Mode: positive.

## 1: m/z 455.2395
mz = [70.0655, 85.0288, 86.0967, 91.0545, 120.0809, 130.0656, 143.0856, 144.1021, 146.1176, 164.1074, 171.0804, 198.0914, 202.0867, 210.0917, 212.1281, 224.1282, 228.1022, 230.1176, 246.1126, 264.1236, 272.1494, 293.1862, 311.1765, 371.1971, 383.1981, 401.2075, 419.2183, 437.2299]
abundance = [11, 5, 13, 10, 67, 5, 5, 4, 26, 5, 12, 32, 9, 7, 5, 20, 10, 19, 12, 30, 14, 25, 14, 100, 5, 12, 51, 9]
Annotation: Tentative composition C22H35N2O8+. (p = 0.77). Retention time: 297 s.
Assigned peaks: 437.2299: C22H33N2O7+; 419.2183: C22H31N2O6+; 401.2075: C22H29N2O5+; 383.1981: C22H27N2O4+; 371.1971: C21H27N2O4+; 311.1765: C19H23N2O2+; 293.1862: C16H25N2O3+; 272.1494: C13H22NO5+; 264.1236: C14H18NO4+; 246.1126: C14H16NO3+; 230.1176: C14H16NO2+; 228.1022: C14H14NO2+; 224.1282: C12H18NO3+; 212.1281: C11H18NO3+; 210.0917: C14H12NO+; 202.0867: C12H12NO2+; 198.0914: C13H12NO+; 171.0804: C12H11O+; 164.1074: C10H14NO+; 146.1176: C7H16NO2+; 143.0856: C11H11+; 130.0656: C9H8N+; 120.0809: C8H10N+; 91.0545: C7H7+; 86.0967: C5H12N+; 85.0288: C4H5O2+; 70.0655: C4H8N+

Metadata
Instrument: Q Exactive
Study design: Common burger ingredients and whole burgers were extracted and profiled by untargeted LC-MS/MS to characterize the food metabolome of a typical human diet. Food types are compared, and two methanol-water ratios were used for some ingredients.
This injection: method: reverse phase C18, positive ESI, Q Exactive; material: Burger; extract: methanol-water 1:1
Data set: Burger ingredients common human diet
